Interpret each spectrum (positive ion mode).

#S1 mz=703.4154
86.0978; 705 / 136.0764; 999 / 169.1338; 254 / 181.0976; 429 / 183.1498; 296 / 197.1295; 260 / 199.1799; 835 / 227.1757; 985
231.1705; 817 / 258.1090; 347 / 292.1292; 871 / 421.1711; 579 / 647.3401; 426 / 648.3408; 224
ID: By mass alone: 136.0764 C8H10NO+. Elutes at 5.0 min.

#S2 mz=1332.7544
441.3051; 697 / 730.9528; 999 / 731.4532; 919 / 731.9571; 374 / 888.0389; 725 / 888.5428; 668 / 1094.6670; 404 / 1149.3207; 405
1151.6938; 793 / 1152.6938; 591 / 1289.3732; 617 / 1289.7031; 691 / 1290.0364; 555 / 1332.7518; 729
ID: Precursor loses C6H12O6 to 1152.6938. Elutes at 5.1 min.

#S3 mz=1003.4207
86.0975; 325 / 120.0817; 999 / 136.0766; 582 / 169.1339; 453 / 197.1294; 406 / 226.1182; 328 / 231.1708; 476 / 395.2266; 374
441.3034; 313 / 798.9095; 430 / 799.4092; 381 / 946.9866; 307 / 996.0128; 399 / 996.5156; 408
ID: By mass alone: 136.0766 C8H10NO+, 120.0817 C8H10N+, 86.0975 C5H12N+. Elutes at 5.1 min.

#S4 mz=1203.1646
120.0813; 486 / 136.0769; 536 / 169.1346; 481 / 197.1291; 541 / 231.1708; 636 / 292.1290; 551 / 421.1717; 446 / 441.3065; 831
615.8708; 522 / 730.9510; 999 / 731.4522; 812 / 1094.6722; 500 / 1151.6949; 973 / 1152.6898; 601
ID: By mass alone: 169.1346 C9H17N2O+, 136.0769 C8H10NO+, 120.0813 C8H10N+. Elutes at 5.1 min.

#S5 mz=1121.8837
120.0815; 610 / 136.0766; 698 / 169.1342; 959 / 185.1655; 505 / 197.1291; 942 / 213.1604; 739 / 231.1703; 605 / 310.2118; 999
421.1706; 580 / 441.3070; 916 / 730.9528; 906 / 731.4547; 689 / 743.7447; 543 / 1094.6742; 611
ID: By mass alone: 169.1342 C9H17N2O+, 136.0766 C8H10NO+, 120.0815 C8H10N+. Elutes at 5.2 min.

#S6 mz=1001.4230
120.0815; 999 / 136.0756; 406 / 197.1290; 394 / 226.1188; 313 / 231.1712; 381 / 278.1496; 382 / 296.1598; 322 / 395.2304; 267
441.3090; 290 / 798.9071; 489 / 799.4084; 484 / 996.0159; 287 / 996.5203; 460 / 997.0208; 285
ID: By mass alone: 120.0815 C8H10N+. Elutes at 5.2 min.

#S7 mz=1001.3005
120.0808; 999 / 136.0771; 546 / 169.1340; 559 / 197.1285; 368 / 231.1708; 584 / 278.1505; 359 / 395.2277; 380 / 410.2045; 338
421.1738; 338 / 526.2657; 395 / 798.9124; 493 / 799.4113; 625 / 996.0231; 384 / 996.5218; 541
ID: By mass alone: 120.0808 C8H10N+. Elutes at 5.2 min.

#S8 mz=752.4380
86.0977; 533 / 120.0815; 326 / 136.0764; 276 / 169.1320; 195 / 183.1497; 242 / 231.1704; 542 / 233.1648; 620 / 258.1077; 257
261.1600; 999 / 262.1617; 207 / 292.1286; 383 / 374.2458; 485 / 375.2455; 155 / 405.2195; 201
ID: By mass alone: 136.0764 C8H10NO+, 120.0815 C8H10N+. Elutes at 5.2 min.

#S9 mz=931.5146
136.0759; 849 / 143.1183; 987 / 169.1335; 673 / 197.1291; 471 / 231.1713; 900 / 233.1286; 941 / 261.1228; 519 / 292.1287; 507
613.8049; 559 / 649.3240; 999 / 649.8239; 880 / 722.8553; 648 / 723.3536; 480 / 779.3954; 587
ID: By mass alone: 143.1183 C7H15N2O+. Elutes at 5.3 min.

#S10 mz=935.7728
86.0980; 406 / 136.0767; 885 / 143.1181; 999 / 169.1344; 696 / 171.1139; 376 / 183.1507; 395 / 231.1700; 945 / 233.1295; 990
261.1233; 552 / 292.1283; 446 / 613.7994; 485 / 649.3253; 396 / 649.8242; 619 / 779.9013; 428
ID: By mass alone: 169.1344 C9H17N2O+, 136.0767 C8H10NO+. Elutes at 5.3 min.

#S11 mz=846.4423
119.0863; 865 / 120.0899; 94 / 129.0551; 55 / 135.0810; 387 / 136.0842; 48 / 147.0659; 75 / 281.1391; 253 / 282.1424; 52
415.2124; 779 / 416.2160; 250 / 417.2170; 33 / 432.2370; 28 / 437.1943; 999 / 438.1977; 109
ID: By mass alone: 147.0659 C6H11O4+, 135.0810 C9H11O+, 129.0551 C6H9O3+, 119.0863 C9H11+. Elutes at 6.3 min.

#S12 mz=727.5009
89.0612; 522 / 102.0682; 144 / 117.0911; 99 = C6H13O2+ / 124.0818; 114 / 133.0870; 999 / 144.0787; 197 / 155.0984; 105 / 166.0891; 137
169.1945; 105 / 177.1132; 700 / 178.1171; 96 / 221.1382; 220 / 333.1880; 139 / 377.2172; 105 = C18H33O8+
ID: Best ion formula, uncertain: C40H71O11+. Elutes at 7.6 min.

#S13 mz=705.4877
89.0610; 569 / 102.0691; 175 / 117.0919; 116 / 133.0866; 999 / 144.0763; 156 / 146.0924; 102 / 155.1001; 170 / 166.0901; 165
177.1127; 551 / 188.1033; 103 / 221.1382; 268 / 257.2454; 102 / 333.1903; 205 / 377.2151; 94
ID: By mass alone: 146.0924 C5H12N3O2+, 133.0866 C6H13O3+, 117.0919 C6H13O2+. Elutes at 7.6 min.

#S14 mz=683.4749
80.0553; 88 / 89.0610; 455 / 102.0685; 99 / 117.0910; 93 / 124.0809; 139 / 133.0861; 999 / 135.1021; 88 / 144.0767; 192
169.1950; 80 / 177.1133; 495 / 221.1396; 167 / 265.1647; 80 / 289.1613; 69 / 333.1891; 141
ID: By mass alone: 169.1950 C12H25+, 144.0767 C5H10N3O2+, 135.1021 C6H15O3+. Elutes at 7.6 min.

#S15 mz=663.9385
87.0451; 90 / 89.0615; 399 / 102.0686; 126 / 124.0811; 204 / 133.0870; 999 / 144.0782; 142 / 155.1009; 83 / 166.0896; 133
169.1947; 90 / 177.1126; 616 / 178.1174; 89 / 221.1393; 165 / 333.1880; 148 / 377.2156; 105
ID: By mass alone: 133.0870 C6H13O3+, 87.0451 C4H7O2+. Elutes at 7.6 min.

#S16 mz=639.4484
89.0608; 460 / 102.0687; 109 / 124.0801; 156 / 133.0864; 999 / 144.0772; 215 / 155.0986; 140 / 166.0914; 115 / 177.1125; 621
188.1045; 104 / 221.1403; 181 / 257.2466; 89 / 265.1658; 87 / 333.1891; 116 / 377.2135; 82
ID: By mass alone: 144.0772 C5H10N3O2+, 133.0864 C6H13O3+, 89.0608 C4H9O2+. Elutes at 7.6 min.

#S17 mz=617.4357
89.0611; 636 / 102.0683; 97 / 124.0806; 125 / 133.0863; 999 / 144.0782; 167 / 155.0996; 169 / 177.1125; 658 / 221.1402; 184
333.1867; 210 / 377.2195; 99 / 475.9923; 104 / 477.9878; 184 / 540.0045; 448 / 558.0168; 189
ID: By mass alone: 133.0863 C6H13O3+. Elutes at 7.6 min.

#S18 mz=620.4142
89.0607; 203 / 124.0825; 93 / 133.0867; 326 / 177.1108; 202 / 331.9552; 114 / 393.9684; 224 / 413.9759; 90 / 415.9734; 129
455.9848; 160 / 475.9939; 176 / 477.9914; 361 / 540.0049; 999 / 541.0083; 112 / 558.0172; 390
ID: By mass alone: 133.0867 C6H13O3+, 89.0607 C4H9O2+. Elutes at 7.6 min.

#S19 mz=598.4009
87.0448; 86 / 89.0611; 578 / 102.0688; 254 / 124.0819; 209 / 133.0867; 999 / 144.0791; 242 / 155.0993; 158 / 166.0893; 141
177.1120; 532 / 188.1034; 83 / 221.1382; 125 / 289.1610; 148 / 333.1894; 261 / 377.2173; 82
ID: By mass alone: 133.0867 C6H13O3+, 87.0448 C4H7O2+. Elutes at 7.6 min.

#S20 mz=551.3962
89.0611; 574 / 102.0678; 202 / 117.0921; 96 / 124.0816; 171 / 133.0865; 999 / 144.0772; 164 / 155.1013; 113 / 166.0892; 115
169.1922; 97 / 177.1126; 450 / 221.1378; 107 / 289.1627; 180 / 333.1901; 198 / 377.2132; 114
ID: By mass alone: 144.0772 C5H10N3O2+, 133.0865 C6H13O3+, 117.0921 C6H13O2+. Elutes at 7.7 min.

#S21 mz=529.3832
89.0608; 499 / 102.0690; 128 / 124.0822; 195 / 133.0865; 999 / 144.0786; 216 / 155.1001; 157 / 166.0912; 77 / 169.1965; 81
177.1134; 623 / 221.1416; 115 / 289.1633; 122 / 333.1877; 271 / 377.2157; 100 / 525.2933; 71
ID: By mass alone: 169.1965 C12H25+, 133.0865 C6H13O3+, 89.0608 C4H9O2+. Elutes at 7.7 min.

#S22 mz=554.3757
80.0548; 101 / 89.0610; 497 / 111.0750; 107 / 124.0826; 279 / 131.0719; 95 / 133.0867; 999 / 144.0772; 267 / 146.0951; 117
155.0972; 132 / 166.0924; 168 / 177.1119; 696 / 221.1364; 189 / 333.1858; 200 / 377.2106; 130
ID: By mass alone: 144.0772 C5H10N3O2+, 133.0867 C6H13O3+. Elutes at 7.7 min.

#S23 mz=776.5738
89.0614; 341 / 133.0868; 999 = C6H13O3+ / 134.0908; 224 / 169.1960; 307 = C12H25+ / 175.0966; 119 = C8H15O4+ / 177.1135; 461 = C8H17O4+ / 184.0713; 254 / 213.2222; 172 = C14H29O+
221.1392; 149 = C10H21O5+ / 257.2489; 292 = C16H33O2+ / 301.2783; 115 = C21H35N+• / 759.5441; 280 / 760.5571; 184 / 776.5725; 550 = precursor
ID: [M+NH4]+ of C38H78O14; a weak lead is CCCCCCCCCCCCOCCOCCOCCOCCOCCOCCOCCOCCOCCOCCOCCOCCOCCO or something close to it. Class: Organooxygen compounds. Elutes at 7.7 min.
Candidates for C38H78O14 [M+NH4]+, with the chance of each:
- CCCCCCCCCCCCOCCOCCOCCOCCOCCOCCOCCOCCOCCOCCOCCOCCOCCO: 0.37
- not listed: 0.63

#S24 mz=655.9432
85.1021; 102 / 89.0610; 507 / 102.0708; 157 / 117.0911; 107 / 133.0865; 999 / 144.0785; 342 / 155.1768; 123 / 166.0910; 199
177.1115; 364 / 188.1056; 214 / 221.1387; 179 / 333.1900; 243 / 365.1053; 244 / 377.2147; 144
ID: By mass alone: 133.0865 C6H13O3+, 85.1021 C6H13+. Elutes at 8.2 min.

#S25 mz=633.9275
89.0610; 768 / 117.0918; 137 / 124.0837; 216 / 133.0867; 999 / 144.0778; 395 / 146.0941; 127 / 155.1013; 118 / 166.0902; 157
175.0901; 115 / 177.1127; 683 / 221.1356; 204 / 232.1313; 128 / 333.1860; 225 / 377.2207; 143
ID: By mass alone: 133.0867 C6H13O3+, 117.0918 C6H13O2+. Elutes at 8.2 min.

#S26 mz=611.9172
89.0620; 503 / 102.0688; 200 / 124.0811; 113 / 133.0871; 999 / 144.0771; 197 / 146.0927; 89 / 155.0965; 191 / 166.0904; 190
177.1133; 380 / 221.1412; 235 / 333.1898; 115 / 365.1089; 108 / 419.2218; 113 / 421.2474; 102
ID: By mass alone: 146.0927 C5H12N3O2+, 144.0771 C5H10N3O2+, 133.0871 C6H13O3+. Elutes at 8.3 min.

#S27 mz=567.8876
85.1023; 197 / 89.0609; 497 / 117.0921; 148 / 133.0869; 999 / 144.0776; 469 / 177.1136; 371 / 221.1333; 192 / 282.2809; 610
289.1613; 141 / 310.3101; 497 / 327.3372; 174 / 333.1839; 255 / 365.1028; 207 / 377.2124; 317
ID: By mass alone: 133.0869 C6H13O3+, 117.0921 C6H13O2+. Elutes at 8.3 min.

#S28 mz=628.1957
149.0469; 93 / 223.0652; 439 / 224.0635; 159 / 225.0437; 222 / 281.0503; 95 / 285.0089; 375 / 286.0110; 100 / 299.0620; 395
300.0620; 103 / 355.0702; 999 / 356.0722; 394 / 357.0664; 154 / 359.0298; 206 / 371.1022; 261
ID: Reads as siloxane background ion. Elutes at 9.5 min.

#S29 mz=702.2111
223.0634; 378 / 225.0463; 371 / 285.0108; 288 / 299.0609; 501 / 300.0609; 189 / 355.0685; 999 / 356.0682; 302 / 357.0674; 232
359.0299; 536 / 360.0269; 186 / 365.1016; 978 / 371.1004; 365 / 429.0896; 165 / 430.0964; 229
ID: Reads as siloxane background ion. Elutes at 10.0 min.

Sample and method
Source given for the study: food metagenome
Acquired on: maXis
Sample metadata: method: C18 reversed-phase UHPLC, maXis Impact, positive mode; material: yogurt; extract: ethanol
Dataset: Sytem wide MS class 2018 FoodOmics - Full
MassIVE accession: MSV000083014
